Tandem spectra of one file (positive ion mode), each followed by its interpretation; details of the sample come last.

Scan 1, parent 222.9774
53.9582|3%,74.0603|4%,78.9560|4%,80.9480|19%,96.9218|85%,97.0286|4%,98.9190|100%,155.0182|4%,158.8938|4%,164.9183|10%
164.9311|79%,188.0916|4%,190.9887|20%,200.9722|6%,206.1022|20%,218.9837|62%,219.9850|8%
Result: Reads as inorganic or metal-containing ion. Retention time: 0.2 min.

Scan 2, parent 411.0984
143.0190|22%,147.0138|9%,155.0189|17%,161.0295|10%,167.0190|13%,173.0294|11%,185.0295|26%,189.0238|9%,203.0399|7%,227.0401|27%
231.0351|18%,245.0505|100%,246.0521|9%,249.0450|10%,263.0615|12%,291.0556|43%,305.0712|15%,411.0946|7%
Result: Losses from the precursor: C6H10O5 to 249.0450, C6H12O6 to 231.0351. Tentative formulas, best first: C15H24ClN2O7S+ (100% of fragment height). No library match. Retention time: 0.3 min.

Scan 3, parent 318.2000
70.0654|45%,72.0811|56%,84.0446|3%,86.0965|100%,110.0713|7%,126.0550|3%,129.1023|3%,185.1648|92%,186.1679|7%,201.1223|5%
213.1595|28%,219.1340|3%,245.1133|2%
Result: Fragments with one fitting formula: 110.0713 C5H8N3+, 86.0965 C5H12N+, 72.0811 C4H10N+, 70.0654 C4H8N+. Commonly read as 86.0965 (leucine or isoleucine immonium), 70.0654 (proline immonium), though other structures fit. No formula scored well. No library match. Retention time: 0.5 min.

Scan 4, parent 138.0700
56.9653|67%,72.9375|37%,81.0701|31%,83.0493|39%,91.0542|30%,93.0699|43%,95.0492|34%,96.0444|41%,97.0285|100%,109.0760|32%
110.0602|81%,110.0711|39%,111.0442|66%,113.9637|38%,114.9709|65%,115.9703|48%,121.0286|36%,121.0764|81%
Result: No formula scored well. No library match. Retention time: 0.6 min.

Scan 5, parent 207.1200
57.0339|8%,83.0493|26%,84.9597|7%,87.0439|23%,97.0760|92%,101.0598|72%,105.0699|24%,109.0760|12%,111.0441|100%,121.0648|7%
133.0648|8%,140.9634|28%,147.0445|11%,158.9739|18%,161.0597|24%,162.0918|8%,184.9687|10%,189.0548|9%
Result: Fragments with one fitting formula: 109.0760 C6H9N2+, 105.0699 C8H9+, 97.0760 C5H9N2+. No formula scored well. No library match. Retention time: 0.7 min.

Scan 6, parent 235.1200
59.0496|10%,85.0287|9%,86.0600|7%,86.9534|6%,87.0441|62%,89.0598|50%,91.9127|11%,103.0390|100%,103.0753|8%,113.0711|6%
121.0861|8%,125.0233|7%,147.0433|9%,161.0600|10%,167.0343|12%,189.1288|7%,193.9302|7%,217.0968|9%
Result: Fragments with one fitting formula: 113.0711 C5H9N2O+, 103.0753 C5H11O2+, 89.0598 C4H9O2+, 87.0441 C4H7O2+, 86.0600 C4H8NO+, 85.0287 C4H5O2+, 59.0496 C3H7O+. Commonly read as 89.0598 (polyethylene glycol unit), though other structures fit. No formula scored well. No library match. Retention time: 0.7 min.

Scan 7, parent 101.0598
55.0548|42% [C4H7+ (CH2O2 lost)],56.0500|15%,56.9653|11%,57.0340|100% [C3H5O+ (C2H4O lost)],57.0704|31% [C4H9+ (CO2 lost)],59.0497|13% [C3H7O+ (C2H2O lost)],59.0608|3%,60.0449|8%,60.9869|9%,72.9375|5%
73.0651|5% [C4H9O+ (CO lost)],75.0444|50% [C3H7O2+ (C2H2 lost)],78.9973|19%,83.0493|17% [C5H7O+ (H2O lost)],84.0809|7%,85.0649|6%,97.0077|98%,101.0598|85% [precursor]
Result: Likely formula C5H8O2 ([M+H]+, ion C5H9O2+). Retention time: 0.8 min.
Ranked candidates for C5H8O2 [M+H]+: CCC(=O)C(C)=O (5%) | 4-Oxopentanal, CC(=O)CCC=O (5%) | Coffee furanone, CC1OCCC1=O (5%) | not listed (85%)

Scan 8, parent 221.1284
83.0494|15% [C5H7O+],84.9597|7%,111.0442|72% [C6H7O2+],111.0917|100% [C6H11N2+],175.1108|2%,221.1300|20% [precursor]
Result: Likely formula C12H16N2O2 ([M+H]+, ion C12H17N2O2+). This scan alone may not settle the call. Retention time: 1.1 min.

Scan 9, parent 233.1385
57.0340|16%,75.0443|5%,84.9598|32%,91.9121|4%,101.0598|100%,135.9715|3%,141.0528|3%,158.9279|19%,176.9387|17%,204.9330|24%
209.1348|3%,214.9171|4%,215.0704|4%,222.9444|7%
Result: Fragments with one fitting formula: 101.0598 C5H9O2+, 75.0443 C3H7O2+, 57.0340 C3H5O+. No formula scored well. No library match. Retention time: 1.4 min.

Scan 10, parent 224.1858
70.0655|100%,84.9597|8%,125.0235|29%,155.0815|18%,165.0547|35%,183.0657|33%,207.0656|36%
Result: No formula scored well. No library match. Retention time: 1.5 min.

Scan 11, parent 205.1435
50.9282|3%,57.0340|7% [C3H5O+],59.0496|55% [C3H7O+],71.0491|4%,84.9598|22%,85.0650|6% [C5H9O+],87.0440|17% [C4H7O2+],89.0599|81% [C4H9O2+],103.0390|100% [C4H7O3+],126.0552|8%
159.0806|6%,159.1177|6%,187.0879|5%
Result: Likely formula C10H20O4 ([M+H]+, ion C10H21O4+). Retention time: 2.0 min.

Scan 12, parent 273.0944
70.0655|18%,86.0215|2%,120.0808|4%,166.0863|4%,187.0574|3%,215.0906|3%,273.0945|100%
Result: Fragments with one fitting formula: 120.0808 C8H10N+, 70.0655 C4H8N+. Commonly read as 120.0808 (phenylalanine immonium), 70.0655 (proline immonium), though other structures fit. No formula scored well. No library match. Retention time: 2.1 min.

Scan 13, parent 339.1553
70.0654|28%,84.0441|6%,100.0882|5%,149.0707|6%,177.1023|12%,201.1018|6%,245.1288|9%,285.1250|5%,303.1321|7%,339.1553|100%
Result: Losses from the precursor: C6H10O5 to 177.1023. Tentative formulas, best first: C16H23N2O6+ (81% of fragment height). The first would be C16H22N2O6 as [M+H]+. Assuming C16H23N2O6+: main product ions: 245.1288 C14H17N2O2+, 201.1018 C12H13N2O+, 177.1023 C10H13N2O+, 149.0707 C8H9N2O+, 84.0441 C4H6NO+, 70.0654 C4H8N+. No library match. Retention time: 2.1 min.

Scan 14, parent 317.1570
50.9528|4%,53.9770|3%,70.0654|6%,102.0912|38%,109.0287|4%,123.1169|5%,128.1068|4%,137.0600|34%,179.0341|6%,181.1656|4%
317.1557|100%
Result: Fragments with one fitting formula: 137.0600 C8H9O2+, 128.1068 C7H14NO+, 123.1169 C9H15+, 109.0287 C6H5O2+, 102.0912 C5H12NO+, 70.0654 C4H8N+. Commonly read as 70.0654 (proline immonium), though other structures fit. No formula scored well. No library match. Retention time: 2.2 min.

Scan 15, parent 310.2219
59.0496|26% [C3H7O+],62.9636|4%,65.0460|4%,70.0654|8% [C4H8N+],87.0442|19% [C4H7O2+],89.0597|68% [C4H9O2+],101.0598|99% [C5H9O2+],103.0390|100% [C4H7O3+],115.0754|8% [C6H11O2+],117.0546|21% [C5H9O3+]
133.0858|29% [C6H13O3+],147.0650|5% [C6H11O4+],255.8535|4%,310.2208|30% [precursor]
Result: Ion formula probably C14H32NO6+. Retention time: 2.3 min.

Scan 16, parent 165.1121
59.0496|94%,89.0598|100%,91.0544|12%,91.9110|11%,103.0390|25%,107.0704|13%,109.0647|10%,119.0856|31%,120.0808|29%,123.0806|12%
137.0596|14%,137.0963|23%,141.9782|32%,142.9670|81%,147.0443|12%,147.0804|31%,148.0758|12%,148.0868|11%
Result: Losses from the precursor: NH3 to 148.0868. Fragments with one fitting formula: 148.0868 C8H10N3+, 120.0808 C8H10N+, 107.0704 C4H11O3+, 89.0598 C4H9O2+, 59.0496 C3H7O+. Commonly read as 120.0808 (phenylalanine immonium), 89.0598 (polyethylene glycol unit), though other structures fit. No formula scored well. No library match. Retention time: 2.5 min.

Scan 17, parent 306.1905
56.0499|2%,70.0654|4%,84.0808|21% [C5H10N+],85.0522|16%,87.0441|12% [C4H7O2+],89.0597|28% [C4H9O2+],91.9095|3%,91.9147|4%,94.0651|4%,112.0757|100% [C6H10NO+]
114.0914|12% [C6H12NO+],133.0861|3%,156.1021|33% [C8H14NO2+],177.1118|3%,196.7684|2%,197.1640|2%,212.0016|3%,306.1905|56% [precursor]
Result: Likely formula C14H27NO6 ([M+H]+, ion C14H28NO6+). Retention time: 2.5 min.

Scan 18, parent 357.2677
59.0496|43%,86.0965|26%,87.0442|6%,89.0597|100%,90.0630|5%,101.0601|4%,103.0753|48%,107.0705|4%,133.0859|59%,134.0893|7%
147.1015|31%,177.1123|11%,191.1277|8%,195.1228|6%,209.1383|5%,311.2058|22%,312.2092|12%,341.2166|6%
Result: Losses from the precursor: C2H7N to 312.2092. Fragments with one fitting formula: 147.1015 C7H15O3+, 133.0859 C6H13O3+, 103.0753 C5H11O2+, 89.0597 C4H9O2+, 87.0442 C4H7O2+, 86.0965 C5H12N+, 59.0496 C3H7O+. Commonly read as 133.0859 (polyethylene glycol unit), 89.0597 (polyethylene glycol unit), 86.0965 (leucine or isoleucine immonium), though other structures fit. No formula scored well. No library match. Retention time: 2.6 min.

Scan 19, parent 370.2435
59.0496|20% [C3H7O+],70.0656|7% [C4H8N+],71.0493|4% [C4H7O+],87.0441|79% [C4H7O2+],89.0599|41% [C4H9O2+],103.0389|100% [C4H7O3+],103.0755|17% [C5H11O2+],117.0549|20% [C5H9O3+],133.0859|32% [C6H13O3+],147.0652|15% [C6H11O4+]
162.1975|4%,325.1851|26% [C14H29O8+ (C2H7N lost)],334.0246|4%,337.0283|4%
Result: Ion formula probably C16H36NO8+. Retention time: 2.7 min.

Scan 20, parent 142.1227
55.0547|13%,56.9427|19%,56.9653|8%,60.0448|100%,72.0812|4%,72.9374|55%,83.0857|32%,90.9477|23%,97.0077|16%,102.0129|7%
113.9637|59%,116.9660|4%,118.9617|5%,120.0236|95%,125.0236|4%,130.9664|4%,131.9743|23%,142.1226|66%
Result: Ion formula probably C8H16NO+. This ion alone may not settle the call. Much of the strong signal is not assigned to this ion. Retention time: 2.7 min.

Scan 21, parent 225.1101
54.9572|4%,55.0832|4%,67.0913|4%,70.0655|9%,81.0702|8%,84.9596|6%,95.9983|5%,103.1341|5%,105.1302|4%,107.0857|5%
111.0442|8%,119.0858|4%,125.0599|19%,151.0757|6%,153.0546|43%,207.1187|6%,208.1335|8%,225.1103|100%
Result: Fragments with one fitting formula: 153.0546 C8H9O3+, 81.0702 C6H9+, 70.0655 C4H8N+. Commonly read as 70.0655 (proline immonium), though other structures fit. No formula scored well. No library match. Retention time: 3.0 min.

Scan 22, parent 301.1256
81.0694|3%,102.0916|4%,201.0733|100% [C7H14NaO5+],215.0889|29% [C8H16NaO5+ (C4H6O2 lost)],301.1244|43% [precursor]
Result: Ion formula probably C12H22NaO7+. This ion alone may not settle the call. Retention time: 3.0 min.

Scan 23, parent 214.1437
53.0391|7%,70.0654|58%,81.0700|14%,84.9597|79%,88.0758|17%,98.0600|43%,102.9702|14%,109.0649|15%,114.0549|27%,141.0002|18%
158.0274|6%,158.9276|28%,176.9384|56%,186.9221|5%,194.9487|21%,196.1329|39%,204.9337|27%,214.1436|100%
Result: Ion formula probably C11H20NO3+. Retention time: 3.1 min.

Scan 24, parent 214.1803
67.0546|8% [C5H7+],70.0655|9% [C4H8N+],81.0700|2% [C6H9+],84.9598|19%,88.0758|5% [C4H10NO+],96.0807|4% [C6H10N+],100.0756|5% [C5H10NO+],102.9702|4%,108.0809|4% [C7H10N+],109.1013|10% [C8H13+]
126.0914|5% [C7H12NO+ (C5H12O lost)],141.0007|4%,158.9275|9%,176.9383|18%,194.9487|4%,196.1696|18% [C12H22NO+ (H2O lost)],204.9335|10%,214.1803|100% [precursor]
Result: Likely formula C12H23NO2 ([M+H]+, ion C12H24NO2+). This scan alone may not settle the call. Retention time: 3.6 min.

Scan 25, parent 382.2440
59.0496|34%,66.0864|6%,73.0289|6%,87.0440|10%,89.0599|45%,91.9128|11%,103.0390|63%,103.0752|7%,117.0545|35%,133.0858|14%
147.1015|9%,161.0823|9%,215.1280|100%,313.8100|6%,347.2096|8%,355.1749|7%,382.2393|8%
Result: Fragments with one fitting formula: 161.0823 C8H9N4+, 147.1015 C7H15O3+, 133.0858 C6H13O3+, 117.0545 C5H9O3+, 103.0752 C5H11O2+, 103.0390 C4H7O3+, 89.0599 C4H9O2+, 87.0440 C4H7O2+, 73.0289 C3H5O2+, 59.0496 C3H7O+. Commonly read as 89.0599 (polyethylene glycol unit), though other structures fit. Tentative formulas, best first: C18H32N5O4+ (80% of fragment height). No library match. Retention time: 3.8 min.

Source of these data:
Sample origin: Homo sapiens
MS platform: Q Exactive
Preparation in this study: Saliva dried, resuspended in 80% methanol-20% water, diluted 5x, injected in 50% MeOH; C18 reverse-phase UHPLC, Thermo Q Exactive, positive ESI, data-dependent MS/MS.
Material: saliva
Time: waking
Extract: 80% methanol
Study: SEED - Saliva Dataset
Tags: saliva, human, SEED
